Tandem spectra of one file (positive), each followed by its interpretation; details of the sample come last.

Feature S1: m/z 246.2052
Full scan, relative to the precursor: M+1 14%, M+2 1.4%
102.0913  7 "C5H12NO+"
106.0851  76 "C4H12NO2+"
117.0689  10 "C9H9+"
118.0627  6
119.0833  4
123.1145  10
146.0587  12
146.1165  91 "C7H16NO2+"
184.1658  4
187.0932  4
188.0690  12
246.2052  100 "C13H28NO3+ precursor"
Which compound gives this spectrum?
C13H28NO3+; most likely C13H27NO3 as [M+H]+. No structure assigned. This scan alone may not settle the call. RT = 5.2 min Energy setting: 17.
Structure candidates, most likely first: CC1(C)CC(O)CC(C)(C)N1CCOCCO as [M+H]+ (in silico) 0.14; CC1(C)CC(O)CC(C)(C)N1C(C)(O)CCO as [M+H]+ 0.04; CC(C)(O)CON1C(C)(C)CC(O)CC1(C)C as [M+H]+ 0.04; CC1(C)CC(O)CC(C)(C)[N+]1(CCO)CCO as [M]+ 0.03; other 0.75

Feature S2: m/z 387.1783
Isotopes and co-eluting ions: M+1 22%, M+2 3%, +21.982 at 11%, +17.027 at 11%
105.0694  100 "C8H9+"
106.0732  5
Best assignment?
[M+H]+ of C22H26O6; best candidate, uncertain: Cc1ccc(C2OC3COC(c4ccc(C)cc4)OC3C(C(O)CO)O2)cc1. RT = 5.7 min Energy setting: 29.
Structure candidates for C22H26O6 [M+H]+, most likely first: Cc1ccc(C2OC3COC(c4ccc(C)cc4)OC3C(C(O)CO)O2)cc1 0.59; other 0.41

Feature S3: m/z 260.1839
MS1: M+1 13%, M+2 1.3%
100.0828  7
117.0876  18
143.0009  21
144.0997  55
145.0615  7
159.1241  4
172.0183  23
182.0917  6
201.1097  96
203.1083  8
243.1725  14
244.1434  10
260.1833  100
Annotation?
Best ion formula, uncertain: C13H26NO4+. This scan alone may not settle the call. Much of the strong signal is not assigned to this ion. RT = 5.5 min Energy setting: 18.

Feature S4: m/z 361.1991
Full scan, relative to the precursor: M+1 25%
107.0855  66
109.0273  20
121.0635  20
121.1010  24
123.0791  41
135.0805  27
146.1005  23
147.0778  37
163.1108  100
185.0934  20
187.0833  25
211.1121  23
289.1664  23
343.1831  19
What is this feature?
C21H29O5+; most likely C21H28O5 as [M+H]+. No structure assigned. RT = 5.3 min Energy setting: 26.

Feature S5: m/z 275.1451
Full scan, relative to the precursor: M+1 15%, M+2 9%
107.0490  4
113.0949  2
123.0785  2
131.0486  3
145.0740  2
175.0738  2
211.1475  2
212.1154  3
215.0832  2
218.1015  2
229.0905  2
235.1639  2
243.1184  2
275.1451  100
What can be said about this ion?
Neutral losses: CH4O to 243.1184. By mass alone: 107.0490 C7H7O+. No formula scored well. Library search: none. RT = 5.0 min Energy setting: 20.

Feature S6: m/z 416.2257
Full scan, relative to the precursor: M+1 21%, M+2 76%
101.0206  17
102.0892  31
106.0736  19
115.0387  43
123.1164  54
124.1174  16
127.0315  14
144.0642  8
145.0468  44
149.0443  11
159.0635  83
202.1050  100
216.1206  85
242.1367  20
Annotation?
By mass alone: 144.0642 C6H10NO3+, 123.1164 C9H15+, 115.0387 C5H7O3+. No formula scored well. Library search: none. RT = 5.3 min Energy setting: 31.

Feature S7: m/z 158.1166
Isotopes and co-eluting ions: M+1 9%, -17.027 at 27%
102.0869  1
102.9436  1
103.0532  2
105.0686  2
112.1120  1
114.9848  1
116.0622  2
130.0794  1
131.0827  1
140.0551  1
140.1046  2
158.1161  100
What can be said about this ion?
Ion formula C8H16NO2+; adduct and structure open. RT = 5.1 min Energy setting: 10.

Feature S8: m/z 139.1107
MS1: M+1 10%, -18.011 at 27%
103.0532  2
105.0687  3 "C8H9+ loss of CH6O"
110.0723  3
110.0957  1
112.0370  2
115.0519  3
115.0650  1
121.1007  12 "C9H13+ loss of H2O"
122.0993  1
139.1106  100 "C9H15O+ precursor"
Identity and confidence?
Best ion formula, uncertain: C9H15O+. RT = 5.4 min Energy setting: 9.

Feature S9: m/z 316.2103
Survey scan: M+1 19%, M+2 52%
102.0905  100 "C5H12NO+"
103.0929  5
109.0662  5
115.0388  6 "C5H7O3+"
116.0691  5 "C5H10NO2+"
116.1065  26 "C6H14NO+"
123.1161  30 "C9H15+"
128.1050  9
159.0664  6
201.0523  11
216.1210  38 "C10H18NO4+"
316.2094  16 "C16H30NO5+ precursor"
What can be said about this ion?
[M+H]+ of C16H29NO5; a weak lead is COC(=O)CCC(=O)OCCN1C(C)(C)CC(O)CC1(C)C or something close to it. RT = 5.6 min Energy setting: 23.
Structure candidates for C16H29NO5 [M+H]+, most likely first: COC(=O)CCC(=O)OCCN1C(C)(C)CC(O)CC1(C)C 0.32; C=C(CC(=O)OC)OOCCN1C(C)(C)CC(O)CC1(C)C 0.06; COC(=O)CCC(=O)OCCN1C(C)(C)CCC(O)C1(C)C 0.05; COC(=O)CCC(=O)OC1CC(C)(C)N(CCO)C(C)(C)C1 (in silico) 0.03; other 0.54

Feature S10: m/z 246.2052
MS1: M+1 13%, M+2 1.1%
102.0911  100 "C5H12NO+"
103.0749  12 "C5H11O2+"
103.0952  6
123.1174  5
129.0898  12 "C7H13O2+"
146.0605  5
187.0953  9
188.0687  7
246.2052  55 "C13H28NO3+ precursor"
Best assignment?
[M+H]+ of C13H27NO3; best candidate, uncertain: CC1(C)CC(OCCO)CC(C)(C)N1CCO. RT = 5.0 min Energy setting: 17.
Structure candidates for C13H27NO3 [M+H]+, most likely first: CC1(C)CC(OCCO)CC(C)(C)N1CCO 0.51; other 0.49

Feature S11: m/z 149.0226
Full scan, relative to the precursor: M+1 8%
105.0675  2
109.1003  6
121.0283  40 "C7H5O2+ loss of CO"
121.0633  16
121.1008  5
122.0301  5
122.0681  2
123.0412  2
133.0310  3
134.0177  2
149.0223  100 "C8H5O3+ precursor"
Which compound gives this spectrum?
Best ion formula, uncertain: C8H5O3+. This scan alone may not settle the call. RT = 5.2 min Energy setting: 9.

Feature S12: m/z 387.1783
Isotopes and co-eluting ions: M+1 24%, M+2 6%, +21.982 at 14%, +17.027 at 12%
105.0691  100 "C8H9+"
106.0731  6
Best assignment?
[M+H]+ of C22H26O6; best candidate, uncertain: Cc1ccc(C2OC3COC(c4ccc(C)cc4)OC3C(C(O)CO)O2)cc1. RT = 5.1 min Energy setting: 29.
Structure candidates for C22H26O6 [M+H]+, most likely first: Cc1ccc(C2OC3COC(c4ccc(C)cc4)OC3C(C(O)CO)O2)cc1 0.51; Cc1ccc(C2OCC(C3OC(c4ccc(C)cc4)OC3C(O)CO)O2)cc1 0.05; Cc1ccc(C2OCC(C(O)C(O)C3COC(c4ccc(C)cc4)O3)O2)cc1 0.04; other 0.40

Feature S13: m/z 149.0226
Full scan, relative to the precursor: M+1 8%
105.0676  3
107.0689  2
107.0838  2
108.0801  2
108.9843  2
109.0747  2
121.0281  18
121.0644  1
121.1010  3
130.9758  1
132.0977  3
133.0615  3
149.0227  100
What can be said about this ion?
Best ion formula, uncertain: C8H5O3+. RT = 5.1 min Energy setting: 9.

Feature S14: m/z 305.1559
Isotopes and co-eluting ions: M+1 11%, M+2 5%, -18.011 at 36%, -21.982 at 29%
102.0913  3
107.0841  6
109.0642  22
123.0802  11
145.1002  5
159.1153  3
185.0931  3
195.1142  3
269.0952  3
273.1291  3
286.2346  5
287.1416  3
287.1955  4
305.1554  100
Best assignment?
Neutral losses: CH4O to 273.1291. By mass alone: 159.1153 C12H15+, 145.1002 C11H13+, 123.0802 C8H11O+, 109.0642 C7H9O+, 107.0841 C8H11+, 102.0913 C5H12NO+. No formula scored well. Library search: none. RT = 5.2 min Energy setting: 22.

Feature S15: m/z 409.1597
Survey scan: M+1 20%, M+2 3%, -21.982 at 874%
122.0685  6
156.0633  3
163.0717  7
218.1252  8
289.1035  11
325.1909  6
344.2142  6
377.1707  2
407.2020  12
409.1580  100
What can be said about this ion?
Ion formula C22H26NaO6+; adduct and structure open. Another ion of the same compound would help confirm this. RT = 5.5 min Energy setting: 30.

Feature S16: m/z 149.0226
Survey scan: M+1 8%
106.0658  1
109.1005  2
119.0819  2
121.0274  21 "C7H5O2+ loss of CO"
122.0300  1
123.0754  3
149.0228  100 "C8H5O3+ precursor"
Which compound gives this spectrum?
Best ion formula, uncertain: C8H5O3+. RT = 5.0 min Energy setting: 9.

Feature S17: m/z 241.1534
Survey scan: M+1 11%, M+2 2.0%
128.1062  3 "C7H14NO+"
137.0952  1 "C9H13O+"
144.1001  3 "C7H14NO2+ loss of C5H7NO"
148.0210  1
154.0856  1 "C8H12NO2+ loss of C4H9NO"
155.1085  1
159.1152  1
171.1113  2 "C8H15N2O2+ loss of C4H6O"
180.0812  1
196.0969  3
197.0986  1
226.1803  1
241.1531  100 "C12H21N2O3+ precursor"
Best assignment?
Best ion formula, uncertain: C12H21N2O3+. RT = 5.1 min Energy setting: 17.

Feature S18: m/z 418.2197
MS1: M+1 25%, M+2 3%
105.0692  100 "C8H9+"
106.0727  18
111.0434  5 "C6H7O2+"
121.0643  51 "C8H9O+"
123.1167  5 "C9H15+"
129.0537  9 "C6H9O3+"
129.0676  4
Best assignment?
C23H32NO6+; most likely C23H28O6 as [M+NH4]+. No structure assigned. RT = 5.6 min Energy setting: 31.
Structure candidates for C23H28O6 [M+NH4]+, most likely first: Cc1ccc(C2OC(C(O)CO)C3OC(c4ccc(C)cc4)OC(C)C3O2)cc1 (in silico) 0.08; Cc1ccc(C2COC3COC(c4ccc(C)cc4)OC3C(C(O)CO)O2)cc1 0.04; Cc1ccc(C2OC3COC(c4ccc(C)c(C)c4)OC3C(C(O)CO)O2)cc1 0.04; other 0.84

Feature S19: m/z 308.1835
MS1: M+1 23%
105.0689  21 "C8H9+"
107.0849  19 "C8H11+"
117.0913  8 "C6H13O2+"
121.1007  8 "C9H13+"
123.0430  25 "C7H7O2+"
131.0866  9
144.1013  11 "C7H14NO2+"
147.0785  100 "C10H11O+"
165.0902  57 "C10H13O2+"
189.1277  8
217.1047  8
249.1104  30 "C14H17O4+ loss of C3H9N"
262.2081  8
308.1830  11 "C17H26NO4+ precursor"
What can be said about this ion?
Best ion formula, uncertain: C17H26NO4+. RT = 5.7 min Energy setting: 22.

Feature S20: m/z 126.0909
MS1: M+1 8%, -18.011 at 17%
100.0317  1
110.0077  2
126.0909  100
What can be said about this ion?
Ion formula C7H12NO+; adduct and structure open. This scan alone may not settle the call. RT = 5.1 min Energy setting: 8.

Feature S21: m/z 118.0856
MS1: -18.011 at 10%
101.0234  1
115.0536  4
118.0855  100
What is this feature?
Best ion formula, uncertain: C5H12NO2+. RT = 5.6 min Energy setting: 7.

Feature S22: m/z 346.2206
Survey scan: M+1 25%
102.0905  21 "C5H12NO+"
106.0851  11 "C4H12NO2+"
123.1142  25
145.0488  31 "C6H9O4+"
146.1166  100 "C7H16NO2+"
148.0723  9
173.0902  9
188.0900  12 "C8H14NO4+"
206.1001  27 "C8H16NO5+"
216.1010  15
237.1824  11 "C15H25O2+"
246.1325  51 "C11H20NO5+"
273.1604  12
346.2199  30 "C17H32NO6+ precursor"
Identity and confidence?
C17H32NO6+; most likely C17H31NO6 as [M+H]+. No structure assigned. This scan alone may not settle the call. RT = 5.0 min Energy setting: 25.
Structure candidates for C17H31NO6 [M+H]+, most likely first: CC1(C)CC(O)CC(C)(C)N1CCOCCOC(=O)CCC(=O)O (in silico) 0.12; other 0.88

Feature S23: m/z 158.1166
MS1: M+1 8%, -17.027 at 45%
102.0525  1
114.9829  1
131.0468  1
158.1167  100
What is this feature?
Ion formula C8H16NO2+; adduct and structure open. RT = 5.0 min Energy setting: 10.

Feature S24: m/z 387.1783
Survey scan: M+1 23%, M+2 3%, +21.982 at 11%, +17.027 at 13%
105.0692  100 "C8H9+"
106.0727  6
Identity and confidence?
[M+H]+ of C22H26O6; best candidate, uncertain: Cc1ccc(C2OC3COC(c4ccc(C)cc4)OC3C(C(O)CO)O2)cc1. RT = 5.3 min Energy setting: 29.
Structure candidates for C22H26O6 [M+H]+, most likely first: Cc1ccc(C2OC3COC(c4ccc(C)cc4)OC3C(C(O)CO)O2)cc1 0.51; Cc1ccc(C2OCC(C3OC(c4ccc(C)cc4)OC3C(O)CO)O2)cc1 0.05; Cc1ccc(C2OCC(C(O)C(O)C3COC(c4ccc(C)cc4)O3)O2)cc1 0.04; other 0.40

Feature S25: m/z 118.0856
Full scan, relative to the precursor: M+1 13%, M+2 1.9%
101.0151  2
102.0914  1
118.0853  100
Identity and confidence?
Best ion formula, uncertain: C5H12NO2+. Possibly formed in the source. RT = 5.2 min Energy setting: 7.

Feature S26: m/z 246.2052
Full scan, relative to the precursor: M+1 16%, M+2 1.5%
102.0909  100 "C5H12NO+"
103.0962  4
123.1166  9 "C9H15+"
129.0898  8 "C7H13O2+"
146.0581  6
188.0694  6
246.2049  50 "C13H28NO3+ precursor"
What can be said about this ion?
[M+H]+ of C13H27NO3; best candidate, uncertain: CC1(C)CC(OCCO)CC(C)(C)N1CCO. RT = 4.8 min Energy setting: 17.
Structure candidates for C13H27NO3 [M+H]+, most likely first: CC1(C)CC(OCCO)CC(C)(C)N1CCO 0.52; other 0.48

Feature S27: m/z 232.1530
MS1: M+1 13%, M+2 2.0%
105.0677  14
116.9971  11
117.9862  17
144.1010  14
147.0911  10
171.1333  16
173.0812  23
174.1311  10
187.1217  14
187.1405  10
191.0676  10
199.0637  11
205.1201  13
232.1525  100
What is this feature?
Best ion formula, uncertain: C11H22NO4+. This scan alone may not settle the call. RT = 4.8 min Energy setting: 16.

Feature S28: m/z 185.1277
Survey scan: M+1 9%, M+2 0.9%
100.0740  10
125.1062  19 "C7H13N2+ loss of C2H4O2"
126.0906  100 "C7H12NO+ loss of C2H5NO"
127.0930  6
143.1176  22 "C7H15N2O+ loss of C2H2O"
185.1272  19 "C9H17N2O2+ precursor"
Which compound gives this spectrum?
[M+H]+ of C9H16N2O2; best candidate, uncertain: N-[3-(2-oxopyrrolidin-1-yl)propyl]acetamide, CC(=O)NCCCN1CCCC1=O. RT = 5.1 min Energy setting: 12.
Structure candidates for C9H16N2O2 [M+H]+, most likely first: N-[3-(2-oxopyrrolidin-1-yl)propyl]acetamide, CC(=O)NCCCN1CCCC1=O 0.70; other 0.30

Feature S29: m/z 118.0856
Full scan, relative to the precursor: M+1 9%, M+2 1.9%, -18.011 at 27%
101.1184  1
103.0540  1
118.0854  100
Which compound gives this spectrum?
Ion formula C5H12NO2+; adduct and structure open. This scan alone may not settle the call. RT = 4.8 min Energy setting: 7.

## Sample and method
Species: Homo sapiens
Instrument: Agilent 6550 QTOF
Method: RPLC positive mode
Material: follicular fluid
This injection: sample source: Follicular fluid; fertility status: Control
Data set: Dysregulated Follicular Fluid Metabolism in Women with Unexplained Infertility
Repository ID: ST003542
